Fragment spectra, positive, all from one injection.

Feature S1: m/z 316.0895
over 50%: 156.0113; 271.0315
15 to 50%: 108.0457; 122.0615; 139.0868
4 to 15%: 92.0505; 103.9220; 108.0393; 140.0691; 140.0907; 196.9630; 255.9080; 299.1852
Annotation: Losses from the precursor: C2H7N to 271.0315. Low-mass fragments fit 92.0505 C6H6N+. Eluted at 2.2 min.

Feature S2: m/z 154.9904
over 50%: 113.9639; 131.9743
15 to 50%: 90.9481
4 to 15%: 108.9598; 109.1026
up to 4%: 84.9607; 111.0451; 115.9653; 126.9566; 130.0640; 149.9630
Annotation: Likely inorganic or metal-containing ion. Eluted at 4.6 min.

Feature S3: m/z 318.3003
over 50%: 318.3003 [precursor]
15 to 50%: 118.0864 [C5H12NO2+]; 256.2631 [C16H34NO+ (C2H6O2 lost)]
4 to 15%: 102.0924 [C5H12NO+]; 224.9401; 257.2695
up to 4%: 88.0768 [C4H10NO+]; 242.0073
Annotation: Ion formula probably C18H40NO3+. Eluted at 4.8 min.

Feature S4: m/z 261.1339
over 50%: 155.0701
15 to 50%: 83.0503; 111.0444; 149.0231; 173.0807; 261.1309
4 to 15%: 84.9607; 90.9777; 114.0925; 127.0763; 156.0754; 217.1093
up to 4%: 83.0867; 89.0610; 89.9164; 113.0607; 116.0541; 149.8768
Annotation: Reads as magnesium adduct ion (MgC12H19N3O2+). Eluted at 5.3 min.

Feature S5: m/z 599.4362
over 50%: 89.0602 [C4H9O2+]
15 to 50%: 85.1025 [C6H13+]; 133.0857 [C6H13O3+]
4 to 15%: 177.1145 [C8H17O4+]
up to 4%: 87.0450; 95.9806; 98.0887; 141.1649; 196.9026; 367.1383; 497.9609; 533.7491
Annotation: [M+H]+ of C30H62O11; a weak lead is CCCCCCCCCCOCCOCCOCCOCCOCCOCCOCCOCCOCCOCCO or something close to it. Likely class: Organooxygen compounds. This scan alone may not settle the call. Eluted at 6.1 min.
Structure candidates for C30H62O11 [M+H]+, most likely first: CCCCCCCCCCOCCOCCOCCOCCOCCOCCOCCOCCOCCOCCO: 0.51; not listed: 0.49

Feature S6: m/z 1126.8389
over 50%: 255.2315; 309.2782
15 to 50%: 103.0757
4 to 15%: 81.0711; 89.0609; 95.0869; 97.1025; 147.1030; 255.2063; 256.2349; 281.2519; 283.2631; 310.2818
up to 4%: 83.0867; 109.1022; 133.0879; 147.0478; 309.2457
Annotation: Low-mass fragments fit 95.0869 C7H11+, 89.0609 C4H9O2+. Eluted at 9.4 min.

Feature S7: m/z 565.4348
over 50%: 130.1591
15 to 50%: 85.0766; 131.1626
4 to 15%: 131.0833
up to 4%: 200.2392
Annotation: Low-mass fragments fit 130.1591 C8H20N+, 85.0766 C4H9N2+. Eluted at 9.8 min.

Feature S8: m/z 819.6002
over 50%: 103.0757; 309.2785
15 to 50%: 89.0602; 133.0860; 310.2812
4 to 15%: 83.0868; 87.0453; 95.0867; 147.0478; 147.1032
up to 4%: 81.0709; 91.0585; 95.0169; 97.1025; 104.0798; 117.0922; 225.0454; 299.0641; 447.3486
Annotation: Low-mass fragments fit 95.0867 C7H11+, 89.0602 C4H9O2+, 87.0453 C4H7O2+, 83.0868 C6H11+. Eluted at 9.9 min.

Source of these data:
Mass spectrometer: Q Exactive
Study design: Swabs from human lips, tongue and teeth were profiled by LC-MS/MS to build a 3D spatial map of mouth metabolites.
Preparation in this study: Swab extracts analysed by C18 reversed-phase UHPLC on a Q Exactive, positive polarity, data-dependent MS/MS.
Method: C18 RP-UHPLC, Q Exactive, positive mode
Run type: standard
Study: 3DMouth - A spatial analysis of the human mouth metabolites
Keywords: Human, Swab, Mouth, Teeth
Repository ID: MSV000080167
